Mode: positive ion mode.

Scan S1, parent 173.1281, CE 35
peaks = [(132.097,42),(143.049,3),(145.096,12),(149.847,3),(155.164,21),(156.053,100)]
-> Best ion formula, uncertain: C8H17N2O2+. A better scan would help confirm this. Some main peaks are unassigned, so the spectrum may be mixed. Retention time: 709 s.

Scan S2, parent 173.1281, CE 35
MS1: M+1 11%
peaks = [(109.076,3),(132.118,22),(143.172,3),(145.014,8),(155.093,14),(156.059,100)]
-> Best ion formula, uncertain: C8H17N2O2+. A better scan would help confirm this. Some main peaks are unassigned, so the spectrum may be mixed. Retention time: 712 s.

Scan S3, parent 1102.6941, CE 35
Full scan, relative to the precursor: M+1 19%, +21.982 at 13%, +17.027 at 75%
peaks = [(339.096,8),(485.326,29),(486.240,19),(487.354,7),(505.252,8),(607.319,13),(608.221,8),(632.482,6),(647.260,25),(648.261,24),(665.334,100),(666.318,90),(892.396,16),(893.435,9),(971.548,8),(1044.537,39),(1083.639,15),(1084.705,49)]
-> Tentatively Aureobasidin A, CCC(C)C1NC(=O)C2CCCN2C(=O)C(Cc2ccccc2)N(C)C(=O)C(Cc2ccccc2)NC(=O)C(C(C)C)N(C)C(=O)C(C(C)CC)OC(=O)C(C(C)(C)O)N(C)C(=O)C(CC(C)C)NC(=O)C(C(C)C)N(C)C1=O or a related isomer (C60H92N8O11, [M+H]+). The selected precursor is its M+1 isotope peak. Retention time: 713 s.

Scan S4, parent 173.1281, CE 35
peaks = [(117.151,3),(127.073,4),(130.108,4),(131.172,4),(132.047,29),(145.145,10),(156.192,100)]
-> Best ion formula, uncertain: C8H17N2O2+. A better scan would help confirm this. Some main peaks are unassigned, so the spectrum may be mixed. Retention time: 714 s.

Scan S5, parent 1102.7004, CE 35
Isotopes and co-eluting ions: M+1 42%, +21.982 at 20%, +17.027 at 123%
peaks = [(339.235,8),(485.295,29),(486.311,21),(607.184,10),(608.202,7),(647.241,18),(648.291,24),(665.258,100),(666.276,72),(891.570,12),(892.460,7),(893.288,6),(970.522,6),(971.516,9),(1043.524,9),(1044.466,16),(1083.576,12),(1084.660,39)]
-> Tentatively Aureobasidin A, CCC(C)C1NC(=O)C2CCCN2C(=O)C(Cc2ccccc2)N(C)C(=O)C(Cc2ccccc2)NC(=O)C(C(C)C)N(C)C(=O)C(C(C)CC)OC(=O)C(C(C)(C)O)N(C)C(=O)C(CC(C)C)NC(=O)C(C(C)C)N(C)C1=O or a related isomer (C60H92N8O11, [M+H]+). The selected precursor is its M+1 isotope peak. Retention time: 715 s.

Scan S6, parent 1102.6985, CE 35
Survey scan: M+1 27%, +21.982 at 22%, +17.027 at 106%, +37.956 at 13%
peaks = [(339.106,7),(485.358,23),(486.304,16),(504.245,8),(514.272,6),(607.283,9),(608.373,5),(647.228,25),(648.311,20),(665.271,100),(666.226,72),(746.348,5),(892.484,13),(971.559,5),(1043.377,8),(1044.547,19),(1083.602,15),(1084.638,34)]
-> Tentatively Aureobasidin A, CCC(C)C1NC(=O)C2CCCN2C(=O)C(Cc2ccccc2)N(C)C(=O)C(Cc2ccccc2)NC(=O)C(C(C)C)N(C)C(=O)C(C(C)CC)OC(=O)C(C(C)(C)O)N(C)C(=O)C(CC(C)C)NC(=O)C(C(C)C)N(C)C1=O or a related isomer (C60H92N8O11, [M+H]+). The selected precursor is its M+1 isotope peak. Retention time: 717 s.

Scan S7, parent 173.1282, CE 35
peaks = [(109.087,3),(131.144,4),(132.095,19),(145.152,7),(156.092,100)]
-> Composition C8H17N2O2+; not identified further. A better scan would help confirm this. Some main peaks are unassigned, so the spectrum may be mixed. Retention time: 719 s.

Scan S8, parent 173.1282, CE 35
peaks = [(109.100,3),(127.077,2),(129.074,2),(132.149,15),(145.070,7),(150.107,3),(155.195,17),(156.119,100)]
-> Composition C8H17N2O2+; not identified further. A better scan would help confirm this. Some main peaks are unassigned, so the spectrum may be mixed. Retention time: 720 s.

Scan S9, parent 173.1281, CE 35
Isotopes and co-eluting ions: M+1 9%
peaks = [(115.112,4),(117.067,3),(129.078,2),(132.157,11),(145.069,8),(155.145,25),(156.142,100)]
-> Composition C8H17N2O2+; not identified further. A better scan would help confirm this. Some main peaks are unassigned, so the spectrum may be mixed. Retention time: 722 s.

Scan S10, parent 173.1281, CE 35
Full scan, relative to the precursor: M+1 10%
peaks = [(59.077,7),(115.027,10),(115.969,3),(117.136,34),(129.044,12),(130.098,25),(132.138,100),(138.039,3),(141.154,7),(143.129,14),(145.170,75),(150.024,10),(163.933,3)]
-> Composition C8H17N2O2+; not identified further. A better scan would help confirm this. Some main peaks are unassigned, so the spectrum may be mixed. Retention time: 725 s.

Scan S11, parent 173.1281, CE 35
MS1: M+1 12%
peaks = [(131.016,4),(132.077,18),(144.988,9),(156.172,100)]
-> Composition C8H17N2O2+; not identified further. A better scan would help confirm this. Some main peaks are unassigned, so the spectrum may be mixed. Retention time: 727 s.

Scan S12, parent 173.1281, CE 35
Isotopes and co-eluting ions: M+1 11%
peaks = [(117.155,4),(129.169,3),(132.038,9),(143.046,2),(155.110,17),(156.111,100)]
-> Best ion formula, uncertain: C8H17N2O2+. A better scan would help confirm this. Some main peaks are unassigned, so the spectrum may be mixed. Retention time: 728 s.

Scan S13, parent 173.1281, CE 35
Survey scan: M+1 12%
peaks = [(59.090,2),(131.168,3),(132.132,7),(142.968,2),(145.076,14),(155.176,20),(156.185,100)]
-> Best ion formula, uncertain: C8H17N2O2+. A better scan would help confirm this. Some main peaks are unassigned, so the spectrum may be mixed. Retention time: 730 s.

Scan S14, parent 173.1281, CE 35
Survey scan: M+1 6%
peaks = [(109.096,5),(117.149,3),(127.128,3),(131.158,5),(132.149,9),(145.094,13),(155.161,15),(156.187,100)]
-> Composition C8H17N2O2+; not identified further. A better scan would help confirm this. Some main peaks are unassigned, so the spectrum may be mixed. Retention time: 732 s.

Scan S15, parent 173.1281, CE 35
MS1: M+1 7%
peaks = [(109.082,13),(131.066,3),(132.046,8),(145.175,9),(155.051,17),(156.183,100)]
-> Best ion formula, uncertain: C8H17N2O2+. A better scan would help confirm this. Some main peaks are unassigned, so the spectrum may be mixed. Retention time: 733 s.

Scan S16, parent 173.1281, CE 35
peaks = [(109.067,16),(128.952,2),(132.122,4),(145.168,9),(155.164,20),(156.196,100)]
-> Best ion formula, uncertain: C8H17N2O2+. A better scan would help confirm this. Some main peaks are unassigned, so the spectrum may be mixed. Retention time: 735 s.

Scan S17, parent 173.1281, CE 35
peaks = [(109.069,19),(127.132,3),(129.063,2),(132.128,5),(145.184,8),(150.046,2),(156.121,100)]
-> Best ion formula, uncertain: C8H17N2O2+. A better scan would help confirm this. Some main peaks are unassigned, so the spectrum may be mixed. Retention time: 737 s.

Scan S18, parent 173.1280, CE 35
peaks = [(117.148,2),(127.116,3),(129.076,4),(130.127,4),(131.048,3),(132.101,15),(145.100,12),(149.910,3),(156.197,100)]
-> Best ion formula, uncertain: C8H17N2O2+. A better scan would help confirm this. Some main peaks are unassigned, so the spectrum may be mixed. Retention time: 739 s.

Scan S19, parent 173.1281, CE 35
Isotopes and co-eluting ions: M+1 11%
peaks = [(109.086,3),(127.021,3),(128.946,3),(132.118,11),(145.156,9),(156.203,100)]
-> Best ion formula, uncertain: C8H17N2O2+. A better scan would help confirm this. Some main peaks are unassigned, so the spectrum may be mixed. Retention time: 741 s.

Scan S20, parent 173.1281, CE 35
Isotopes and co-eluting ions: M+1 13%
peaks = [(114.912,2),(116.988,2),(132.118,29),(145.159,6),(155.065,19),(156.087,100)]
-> Best ion formula, uncertain: C8H17N2O2+. A better scan would help confirm this. Some main peaks are unassigned, so the spectrum may be mixed. Retention time: 743 s.

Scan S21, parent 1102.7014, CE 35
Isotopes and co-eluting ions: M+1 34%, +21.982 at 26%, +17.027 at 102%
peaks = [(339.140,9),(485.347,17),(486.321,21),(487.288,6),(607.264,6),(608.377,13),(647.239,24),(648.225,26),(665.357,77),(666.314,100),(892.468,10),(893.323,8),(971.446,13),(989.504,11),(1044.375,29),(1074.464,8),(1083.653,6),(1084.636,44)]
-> Tentatively Aureobasidin A, CCC(C)C1NC(=O)C2CCCN2C(=O)C(Cc2ccccc2)N(C)C(=O)C(Cc2ccccc2)NC(=O)C(C(C)C)N(C)C(=O)C(C(C)CC)OC(=O)C(C(C)(C)O)N(C)C(=O)C(CC(C)C)NC(=O)C(C(C)C)N(C)C1=O or a related isomer (C60H92N8O11, [M+H]+). Class: Peptidomimetics. The selected precursor is its M+1 isotope peak. Retention time: 744 s.

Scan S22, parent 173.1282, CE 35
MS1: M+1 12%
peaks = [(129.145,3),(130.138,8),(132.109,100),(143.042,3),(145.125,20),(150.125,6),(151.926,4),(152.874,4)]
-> Composition C8H17N2O2+; not identified further. A better scan would help confirm this. Some main peaks are unassigned, so the spectrum may be mixed. Retention time: 745 s.

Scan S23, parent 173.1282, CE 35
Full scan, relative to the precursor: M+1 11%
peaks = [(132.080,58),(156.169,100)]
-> Composition C8H17N2O2+; not identified further. A better scan would help confirm this. Some main peaks are unassigned, so the spectrum may be mixed. Retention time: 747 s.

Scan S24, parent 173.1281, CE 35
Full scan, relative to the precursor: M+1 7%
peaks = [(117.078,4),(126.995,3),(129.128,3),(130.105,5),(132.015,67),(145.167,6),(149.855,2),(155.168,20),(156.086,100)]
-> Composition C8H17N2O2+; not identified further. A better scan would help confirm this. Some main peaks are unassigned, so the spectrum may be mixed. Retention time: 749 s.

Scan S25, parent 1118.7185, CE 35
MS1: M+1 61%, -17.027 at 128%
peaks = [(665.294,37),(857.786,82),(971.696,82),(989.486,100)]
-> Best ion formula, uncertain: C60H96N9O11+. Another ion of the same compound would help confirm this. Some main peaks are unassigned, so the spectrum may be mixed. Retention time: 750 s.

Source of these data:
Source given for the study: Brassica oleracea var. capitata
Instrument: LTQ-FT (Thermo Fisher Scientific)
Sample metadata: organism: Brassica oleracea var. capitata; tissue: leaf; cultivar: Hatukoi
Title: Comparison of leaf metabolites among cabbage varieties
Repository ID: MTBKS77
